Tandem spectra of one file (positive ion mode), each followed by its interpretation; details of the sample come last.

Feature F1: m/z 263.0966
S (50-100%): 81.044 [C4H5N2+] 117.016 122.071 [C6H8N3+] 123.078 [C6H9N3+•] 168.095 | M (10-50%): 55.041 70.065 [C4H8N+] 72.080 [C4H10N+] 82.048 84.080 [C5H10N+] 86.096 110.071 [C5H8N3+] 118.020 124.086 129.102 136.075 [C8H10NO+] 139.097 [C6H11N4+] 140.101 144.047 [C6H10NOS+] 147.079 [C8H9N3+•] 148.083 149.081 150.054 [C6H6N4O+•] 150.085 167.092 [C7H11N4O+ (loss of C5H4S)] 200.100 235.076 248.085
Assignment: [M+H]+ of C12H14N4OS, probably Thiochrome, CC1=C(CCO)SC2=Nc3nc(C)ncc3CN21. This scan alone may not settle the call. Estimated probability 0.87. Retention 1.5 min.
Ranked candidates for C12H14N4OS [M+H]+: Thiochrome, CC1=C(CCO)SC2=Nc3nc(C)ncc3CN21: 0.87; other: 0.13

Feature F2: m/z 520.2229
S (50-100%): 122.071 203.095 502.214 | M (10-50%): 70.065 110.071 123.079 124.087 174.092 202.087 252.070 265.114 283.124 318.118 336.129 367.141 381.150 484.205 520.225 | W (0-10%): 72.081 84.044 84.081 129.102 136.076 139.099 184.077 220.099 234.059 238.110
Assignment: By mass alone: 136.076 C8H10NO+, 129.102 C6H13N2O+, 124.087 C6H10N3+, 122.071 C6H8N3+, 110.071 C5H8N3+, 84.081 C5H10N+, 84.044 C4H6NO+, 72.081 C4H10N+, 70.065 C4H8N+. Commonly read as 110.071 (histidine immonium), 70.065 (proline immonium), though other structures fit. Retention 1.6 min.

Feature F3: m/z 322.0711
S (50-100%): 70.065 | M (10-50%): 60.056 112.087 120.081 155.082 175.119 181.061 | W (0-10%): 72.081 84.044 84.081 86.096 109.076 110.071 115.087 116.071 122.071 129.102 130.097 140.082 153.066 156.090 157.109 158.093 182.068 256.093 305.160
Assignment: Candidate ion formulas, none certain: C10H16N3O7S+ (92% of fragment height). Top candidate: [M+H]+ of C10H15N3O7S. If C10H16N3O7S+: fragment formulas: 256.093 C10H14N3O5+, 181.061 C8H9N2O3+, 158.093 C6H12N3O2+, 155.082 C7H11N2O2+, 153.066 C7H9N2O2+, 129.102 C6H13N2O+, 122.071 C6H8N3+, 120.081 C8H10N+, 116.071 C5H10NO2+, 115.087 C5H11N2O+, 112.087 C5H10N3+, 110.071 C5H8N3+, 109.076 C6H9N2+, 86.096 C5H12N+, 84.081 C5H10N+, 84.044 C4H6NO+, 72.081 C4H10N+, 70.065 C4H8N+. Retention 1.6 min.

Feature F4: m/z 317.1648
S (50-100%): 84.081 [C5H10N+] 86.096 [C5H12N+] 151.050 [C7H7N2O2+] 253.167 [C12H21N4O2+ (loss of CH4OS)] | M (10-50%): 70.065 [C4H8N+] 72.081 [C4H10N+] 103.123 [C5H15N2+] 110.071 [C5H8N3+] 129.102 [C6H13N2O+] | W (0-10%): 69.070 70.028 71.068 74.060 [C3H8NO+] 84.044 [C4H6NO+] 88.039 [C3H6NO2+] 95.060 [C5H7N2+] 120.081 [C8H10N+] 122.071 [C6H8N3+] 123.055 [C6H7N2O+] 130.086 [C6H12NO2+] 143.118 [C7H15N2O+] 147.113 [C6H15N2O2+] 160.145 [C7H18N3O+] 175.120 187.054 197.040 253.196 299.155
Assignment: C13H25N4O3S+; most likely C13H24N4O3S as [M+H]+. No structure assigned. Estimated probability 0.85. Retention 1.6 min.

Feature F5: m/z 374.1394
S (50-100%): 70.065 [C4H8N+] 166.053 [C5H12NO3S+] | M (10-50%): 74.024 [C2H4NO2+] 75.026 [C3H7S+] 84.044 [C4H6NO+] 102.055 [C4H8NO2+] 149.027 [C5H9O3S+] 181.098 [C9H13N2O2+] 209.093 [C10H13N2O3+] | W (0-10%): 84.081 129.102 [C6H13N2O+] 191.082 [C10H11N2O2+] 199.108 207.101 [C12H15O3+] 263.107 [C10H19N2O4S+] 276.143
Assignment: C15H24N3O6S+; most likely C15H23N3O6S as [M+H]+. No structure assigned. Estimated probability 0.89. Retention 1.6 min.
Ranked candidates: CS(=O)CCC(NC(=O)C1CCCN1C(=O)C1CCC(=O)N1)C(=O)O as [M+H]+ (in silico): 0.09; CS(=O)CCC(NC(=O)C1CCCN1C(=O)C(N)CCC(=O)O)C(=O)O as [M+H-H2O]+ (in silico): 0.07; other: 0.84

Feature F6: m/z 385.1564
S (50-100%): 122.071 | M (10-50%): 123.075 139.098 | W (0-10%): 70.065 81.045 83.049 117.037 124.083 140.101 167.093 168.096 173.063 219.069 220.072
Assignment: By mass alone: 167.093 C7H11N4O+, 139.098 C6H11N4+, 122.071 C6H8N3+, 81.045 C4H5N2+. Retention 1.6 min.

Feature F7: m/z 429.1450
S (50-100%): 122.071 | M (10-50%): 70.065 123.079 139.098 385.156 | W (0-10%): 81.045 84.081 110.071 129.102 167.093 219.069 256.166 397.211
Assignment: Candidate ion formulas, none certain: C17H25N4O7S+ (89% of fragment height). By mass alone: 139.098 C6H11N4+, 122.071 C6H8N3+, 84.081 C5H10N+, 70.065 C4H8N+. Commonly read as 70.065 (proline immonium), though other structures fit. Retention 1.6 min.

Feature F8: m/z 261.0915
S (50-100%): 97.040 [C4H5N2O+] 153.102 [C8H13N2O+] 243.080 [C10H15N2O3S+ (loss of H2O)] | M (10-50%): 74.006 [C2H4NS+] 85.040 [C3H5N2O+] 92.017 [C2H6NOS+] 95.086 [C7H11+] 120.081 [C8H10N+] 123.026 [C7H7S+] 135.081 [C9H11O+] 137.042 [C8H9S+] 150.092 [C9H12NO+] 163.087 [C9H11N2O+ (loss of CH6O3S)] 200.074 [C9H14NO2S+ (loss of CH3NO2)] 215.085 [C9H15N2O2S+ (loss of CH2O2)] | W (0-10%): 62.990 [CH3OS+] 67.054 [C5H7+] 71.049 [C4H7O+] 79.054 [C6H7+] 93.070 [C7H9+] 105.070 [C8H9+] 107.086 [C8H11+] 110.097 [C7H12N+] 122.097 [C8H12N+] 136.076 [C8H10NO+] 138.092 [C8H12NO+] 181.097 [C9H13N2O2+ (loss of CH4O2S)] 182.064 [C9H12NOS+ (loss of CH5NO3)]
Assignment: [M+H]+ of C10H16N2O4S; a weak lead is Biotin sulfoxide, O=C(O)CCCCC1C2NC(=O)NC2C[S+]1[O-] or something close to it. Estimated probability 0.51. Retention 1.5 min.
Ranked candidates for C10H16N2O4S [M+H]+: Biotin sulfoxide, O=C(O)CCCCC1C2NC(=O)NC2C[S+]1[O-]: 0.42; O=C(O)CCCCC1SC(O)C2NC(=O)NC12: 0.04; O=C(O)CCCCC1SCC2NC(=O)NC21O: 0.04; other: 0.50

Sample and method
Species: Escherichia coli
Acquired on: Orbitrap ID-X
Extract: XAD resin
Method: Orbitrap ID-X LC-MS/MS
Project: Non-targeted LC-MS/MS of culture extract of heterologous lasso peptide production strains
